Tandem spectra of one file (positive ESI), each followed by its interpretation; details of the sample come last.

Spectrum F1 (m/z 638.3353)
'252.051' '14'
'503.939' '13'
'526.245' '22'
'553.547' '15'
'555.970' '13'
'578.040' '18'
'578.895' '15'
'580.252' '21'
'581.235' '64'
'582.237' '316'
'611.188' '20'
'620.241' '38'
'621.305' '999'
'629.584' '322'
Tentative composition C33H54NO7P2+. Another ion of the same compound would help confirm this. tR 12.5 min.

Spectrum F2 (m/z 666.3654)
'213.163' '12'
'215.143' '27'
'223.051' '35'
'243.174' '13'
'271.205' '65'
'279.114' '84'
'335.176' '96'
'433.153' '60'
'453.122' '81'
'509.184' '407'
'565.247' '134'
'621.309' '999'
Formula candidates: C35H58NO7P2+, score 0.51. If right, neutral C35H57NO7P2, [M+H]+. If C35H58NO7P2+: fragments: 621.309 C33H51O7P2+, 565.247 C29H43O7P2+, 509.184 C25H35O7P2+, 453.122 C21H27O7P2+, 433.153 C19H31O7P2+, 335.176 C19H28O3P+, 279.114 C15H20O3P+, 271.205 C19H27O+. Losses from the precursor: C2H7N to 621.309. tR 12.1 min.

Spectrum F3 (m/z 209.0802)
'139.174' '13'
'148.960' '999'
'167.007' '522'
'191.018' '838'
Tentative composition C11H13O4+. A better scan would help confirm this. Some main peaks are unassigned, so the spectrum may be mixed. tR 13.3 min.

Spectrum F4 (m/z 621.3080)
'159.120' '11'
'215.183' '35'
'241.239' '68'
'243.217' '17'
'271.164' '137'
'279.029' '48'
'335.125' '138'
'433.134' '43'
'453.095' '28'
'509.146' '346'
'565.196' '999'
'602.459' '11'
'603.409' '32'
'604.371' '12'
Composition C33H51O7P2+; not identified further. A better scan would help confirm this. Some main peaks are unassigned, so the spectrum may be mixed. tR 12.7 min.

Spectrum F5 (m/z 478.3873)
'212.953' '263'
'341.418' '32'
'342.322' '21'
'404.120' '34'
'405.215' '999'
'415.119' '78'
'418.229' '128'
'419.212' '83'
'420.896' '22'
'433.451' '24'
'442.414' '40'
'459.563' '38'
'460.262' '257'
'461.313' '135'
Tentative composition C29H52NO4+. Some main peaks are unassigned, so the spectrum may be mixed. tR 11.6 min.

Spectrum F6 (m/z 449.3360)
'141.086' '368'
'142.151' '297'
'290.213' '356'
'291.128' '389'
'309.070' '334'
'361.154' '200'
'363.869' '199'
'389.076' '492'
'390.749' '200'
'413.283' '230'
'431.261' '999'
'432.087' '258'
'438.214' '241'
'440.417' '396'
Tentative composition C26H45N2O4+. A better scan would help confirm this. Some main peaks are unassigned, so the spectrum may be mixed. tR 14.0 min.

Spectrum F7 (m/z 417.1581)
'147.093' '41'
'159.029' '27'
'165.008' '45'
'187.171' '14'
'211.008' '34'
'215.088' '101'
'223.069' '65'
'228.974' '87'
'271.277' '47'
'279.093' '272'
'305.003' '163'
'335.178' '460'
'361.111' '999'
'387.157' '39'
Tentative composition C19H31O6P2+. A better scan would help confirm this. tR 12.6 min.

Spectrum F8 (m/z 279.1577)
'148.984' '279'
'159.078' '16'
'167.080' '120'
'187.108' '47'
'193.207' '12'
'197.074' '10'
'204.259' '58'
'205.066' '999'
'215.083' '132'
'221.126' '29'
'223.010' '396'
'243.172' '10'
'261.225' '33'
Composition C16H23O4+; not identified further. A better scan would help confirm this. Some main peaks are unassigned, so the spectrum may be mixed. tR 12.1 min.

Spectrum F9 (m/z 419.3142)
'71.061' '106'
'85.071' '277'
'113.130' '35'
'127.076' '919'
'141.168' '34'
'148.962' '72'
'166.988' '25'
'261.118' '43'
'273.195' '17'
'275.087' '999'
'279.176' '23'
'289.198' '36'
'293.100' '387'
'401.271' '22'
Tentative composition C26H43O4+. A better scan would help confirm this. Some main peaks are unassigned, so the spectrum may be mixed. tR 13.0 min.

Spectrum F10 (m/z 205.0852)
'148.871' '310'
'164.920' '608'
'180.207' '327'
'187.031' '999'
Tentative composition C12H13O3+. tR 12.2 min.

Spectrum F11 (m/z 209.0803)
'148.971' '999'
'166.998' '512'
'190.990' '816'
Tentative composition C11H13O4+. A better scan would help confirm this. Some main peaks are unassigned, so the spectrum may be mixed. tR 12.5 min.

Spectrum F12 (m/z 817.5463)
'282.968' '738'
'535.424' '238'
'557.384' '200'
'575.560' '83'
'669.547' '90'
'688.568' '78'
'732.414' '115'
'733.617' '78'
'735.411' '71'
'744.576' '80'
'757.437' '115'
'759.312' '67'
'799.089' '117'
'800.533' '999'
Tentative composition C48H73N4O7+. Another ion of the same compound would help confirm this. Some main peaks are unassigned, so the spectrum may be mixed. tR 13.4 min.

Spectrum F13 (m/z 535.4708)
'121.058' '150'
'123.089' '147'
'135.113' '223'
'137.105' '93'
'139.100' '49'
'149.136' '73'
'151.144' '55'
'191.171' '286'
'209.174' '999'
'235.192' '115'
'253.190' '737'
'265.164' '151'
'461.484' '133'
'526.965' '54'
Tentative composition C34H63O4+. A better scan would help confirm this. tR 13.8 min.

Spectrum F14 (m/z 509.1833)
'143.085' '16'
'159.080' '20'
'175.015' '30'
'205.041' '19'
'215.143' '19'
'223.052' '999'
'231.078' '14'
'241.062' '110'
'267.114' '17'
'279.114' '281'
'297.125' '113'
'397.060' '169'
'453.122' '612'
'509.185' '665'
Reads as metal adduct ion. (p = 0.66). tR 12.0 min.

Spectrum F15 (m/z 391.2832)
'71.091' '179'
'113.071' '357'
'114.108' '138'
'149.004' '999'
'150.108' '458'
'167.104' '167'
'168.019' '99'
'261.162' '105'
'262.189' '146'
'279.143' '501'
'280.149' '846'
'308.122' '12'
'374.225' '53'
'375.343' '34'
Tentative composition C24H39O4+. A better scan would help confirm this. Some main peaks are unassigned, so the spectrum may be mixed. tR 13.9 min.

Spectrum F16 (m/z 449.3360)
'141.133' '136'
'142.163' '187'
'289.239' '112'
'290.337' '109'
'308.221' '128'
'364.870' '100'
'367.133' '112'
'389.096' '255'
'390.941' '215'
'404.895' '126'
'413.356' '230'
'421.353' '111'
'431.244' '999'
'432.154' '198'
Tentative composition C26H45N2O4+. A better scan would help confirm this. Some main peaks are unassigned, so the spectrum may be mixed. tR 13.0 min.

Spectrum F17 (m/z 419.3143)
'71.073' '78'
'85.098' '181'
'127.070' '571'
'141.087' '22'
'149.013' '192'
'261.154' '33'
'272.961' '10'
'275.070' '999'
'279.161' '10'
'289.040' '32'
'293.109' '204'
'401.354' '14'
Composition C26H43O4+; not identified further. A better scan would help confirm this. Some main peaks are unassigned, so the spectrum may be mixed. tR 13.9 min.

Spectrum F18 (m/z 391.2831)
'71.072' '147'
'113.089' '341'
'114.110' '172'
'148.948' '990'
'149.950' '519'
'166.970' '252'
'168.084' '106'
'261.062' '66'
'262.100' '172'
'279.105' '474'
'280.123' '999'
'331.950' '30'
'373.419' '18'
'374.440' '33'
Tentative composition C24H39O4+. A better scan would help confirm this. Some main peaks are unassigned, so the spectrum may be mixed. tR 13.1 min.

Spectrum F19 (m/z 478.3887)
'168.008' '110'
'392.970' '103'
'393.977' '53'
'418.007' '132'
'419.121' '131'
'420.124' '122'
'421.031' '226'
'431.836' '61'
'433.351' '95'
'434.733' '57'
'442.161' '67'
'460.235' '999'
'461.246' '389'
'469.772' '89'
Tentative composition C29H52NO4+. A better scan would help confirm this. Some main peaks are unassigned, so the spectrum may be mixed. tR 12.6 min.

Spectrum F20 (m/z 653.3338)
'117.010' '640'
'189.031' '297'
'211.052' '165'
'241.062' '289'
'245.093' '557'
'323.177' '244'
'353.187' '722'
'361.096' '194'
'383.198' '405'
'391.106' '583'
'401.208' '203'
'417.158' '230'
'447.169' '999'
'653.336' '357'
Tentative composition C34H55O8P2+. (p = 0.57). tR 12.0 min.
Fragment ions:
- 189.031 = C7H10O4P+
- 211.052 = C10H12O3P+
- 241.062 = C11H14O4P+
- 245.093 = C11H18O4P+
- 323.177 = C18H28O3P+
- 353.187 = C19H30O4P+
- 361.096 = C15H23O6P2+
- 383.198 = C20H32O5P+
- 391.106 = C16H25O7P2+
- 417.158 = C19H31O6P2+
- 447.169 = C20H33O7P2+
- 653.336 = precursor

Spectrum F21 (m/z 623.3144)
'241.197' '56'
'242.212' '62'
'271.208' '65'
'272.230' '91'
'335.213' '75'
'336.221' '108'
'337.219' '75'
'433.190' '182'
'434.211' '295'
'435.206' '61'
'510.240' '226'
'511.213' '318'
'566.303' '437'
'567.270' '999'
Tentative composition C33H51O7P2+. What was isolated is the M+2 isotope of that ion. tR 12.2 min.

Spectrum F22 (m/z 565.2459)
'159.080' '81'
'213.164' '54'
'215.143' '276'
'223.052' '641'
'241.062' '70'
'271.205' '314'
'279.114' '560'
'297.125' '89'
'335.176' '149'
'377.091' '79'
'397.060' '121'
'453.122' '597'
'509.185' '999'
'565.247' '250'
Tentative composition C29H43O7P2+. (p = 0.58). tR 12.0 min.
Fragment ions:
- 159.080 = C11H11O+
- 213.164 = C16H21+
- 215.143 = C15H19O+
- 223.052 = C11H12O3P+
- 241.062 = C11H14O4P+
- 271.205 = C19H27O+
- 279.114 = C15H20O3P+
- 297.125 = C15H22O4P+
- 335.176 = C19H28O3P+
- 377.091 = C15H23O7P2+
- 397.060 = C17H19O7P2+
- 453.122 = C21H27O7P2+
- 509.185 = C25H35O7P2+ (C4H8 lost)
- 565.247 = precursor

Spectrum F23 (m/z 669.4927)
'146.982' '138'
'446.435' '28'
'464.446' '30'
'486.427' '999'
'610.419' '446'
Tentatively the lipid SM 30:1;O2 (C35H71N2O6P, [M+Na]+). (p = 0.54). tR 13.6 min.
Fragment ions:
- 146.982 = C2H5NaO4P+
- 486.427 = C30H57NNaO2+
- 610.419 = C32H62NNaO6P+ (C3H9N lost)

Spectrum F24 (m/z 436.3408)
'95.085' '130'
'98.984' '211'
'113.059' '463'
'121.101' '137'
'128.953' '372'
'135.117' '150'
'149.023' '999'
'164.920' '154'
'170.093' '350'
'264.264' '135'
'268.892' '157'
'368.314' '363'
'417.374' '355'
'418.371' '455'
Composition C26H46NO4+; not identified further. tR 11.6 min.

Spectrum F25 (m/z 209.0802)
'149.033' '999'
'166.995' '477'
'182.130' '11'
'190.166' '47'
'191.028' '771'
Composition C11H13O4+; not identified further. A better scan would help confirm this. Some main peaks are unassigned, so the spectrum may be mixed. tR 13.8 min.

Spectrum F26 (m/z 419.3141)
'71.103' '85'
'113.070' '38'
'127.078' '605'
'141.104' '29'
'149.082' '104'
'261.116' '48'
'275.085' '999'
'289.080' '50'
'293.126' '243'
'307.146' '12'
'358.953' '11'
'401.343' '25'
Tentative composition C26H43O4+. A better scan would help confirm this. Some main peaks are unassigned, so the spectrum may be mixed. tR 13.6 min.

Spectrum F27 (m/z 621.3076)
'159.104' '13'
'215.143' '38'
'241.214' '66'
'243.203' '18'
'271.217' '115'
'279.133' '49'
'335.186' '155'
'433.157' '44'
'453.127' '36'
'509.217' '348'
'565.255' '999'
Composition C33H51O7P2+; not identified further. A better scan would help confirm this. Some main peaks are unassigned, so the spectrum may be mixed. tR 12.1 min.

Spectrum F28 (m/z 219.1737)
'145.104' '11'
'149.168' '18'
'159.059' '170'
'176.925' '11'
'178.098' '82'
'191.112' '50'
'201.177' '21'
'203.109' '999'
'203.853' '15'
Tentative composition C15H23O+. Some main peaks are unassigned, so the spectrum may be mixed. tR 14.1 min.

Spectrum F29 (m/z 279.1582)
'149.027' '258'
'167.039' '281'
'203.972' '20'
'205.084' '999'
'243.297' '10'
Likely formula C16H22O4 ([M+H]+, ion C16H23O4+). tR 11.7 min.

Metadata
Organism or sample type: Homo sapiens
Instrument: LTQ Velos ETD
Material: blood plasma
Clinical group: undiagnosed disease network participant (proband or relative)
Method: LC-MS/MS lipidomics positive mode
Project: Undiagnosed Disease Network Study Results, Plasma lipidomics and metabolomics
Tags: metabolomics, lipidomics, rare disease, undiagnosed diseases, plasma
